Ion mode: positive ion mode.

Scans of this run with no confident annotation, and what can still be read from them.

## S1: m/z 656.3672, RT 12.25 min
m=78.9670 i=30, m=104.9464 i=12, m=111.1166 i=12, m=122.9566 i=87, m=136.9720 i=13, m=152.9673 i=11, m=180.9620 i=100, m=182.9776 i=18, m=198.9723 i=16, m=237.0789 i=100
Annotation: Low-mass fragments fit 111.1166 C8H15+.

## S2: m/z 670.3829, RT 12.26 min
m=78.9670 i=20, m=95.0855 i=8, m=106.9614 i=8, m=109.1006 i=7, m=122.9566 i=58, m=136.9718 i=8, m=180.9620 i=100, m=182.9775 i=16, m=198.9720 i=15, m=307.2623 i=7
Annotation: Low-mass fragments fit 109.1006 C8H13+, 95.0855 C7H11+.

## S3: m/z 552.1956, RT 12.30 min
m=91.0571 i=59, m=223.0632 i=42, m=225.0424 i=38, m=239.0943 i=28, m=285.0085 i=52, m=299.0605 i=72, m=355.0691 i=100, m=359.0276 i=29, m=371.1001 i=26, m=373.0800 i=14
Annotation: Likely siloxane background ion. Estimated probability 0.95.

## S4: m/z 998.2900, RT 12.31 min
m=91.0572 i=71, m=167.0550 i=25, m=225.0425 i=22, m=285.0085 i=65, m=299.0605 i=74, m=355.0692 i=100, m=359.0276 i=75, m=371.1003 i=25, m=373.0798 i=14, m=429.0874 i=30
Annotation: Likely siloxane background ion. Estimated probability 0.95.

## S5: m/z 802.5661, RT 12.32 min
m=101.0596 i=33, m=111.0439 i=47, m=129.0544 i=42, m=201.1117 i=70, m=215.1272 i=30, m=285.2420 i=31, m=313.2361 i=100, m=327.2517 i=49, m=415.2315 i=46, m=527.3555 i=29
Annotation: Low-mass fragments fit 129.0544 C6H9O3+, 111.0439 C6H7O2+, 101.0596 C5H9O2+.

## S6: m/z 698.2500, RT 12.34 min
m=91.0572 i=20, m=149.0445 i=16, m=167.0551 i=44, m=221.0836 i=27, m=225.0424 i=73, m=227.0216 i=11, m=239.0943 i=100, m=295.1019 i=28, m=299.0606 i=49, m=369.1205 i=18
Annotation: Likely siloxane background ion. Estimated probability 0.95.

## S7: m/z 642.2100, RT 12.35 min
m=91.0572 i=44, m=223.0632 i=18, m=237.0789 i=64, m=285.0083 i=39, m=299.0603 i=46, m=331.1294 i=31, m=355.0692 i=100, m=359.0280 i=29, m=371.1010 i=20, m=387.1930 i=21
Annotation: Likely siloxane background ion. Estimated probability 0.95.

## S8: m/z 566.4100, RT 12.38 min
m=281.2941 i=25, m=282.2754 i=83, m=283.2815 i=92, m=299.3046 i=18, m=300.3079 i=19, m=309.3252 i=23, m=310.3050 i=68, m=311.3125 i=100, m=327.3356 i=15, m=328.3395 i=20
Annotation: Unassigned.
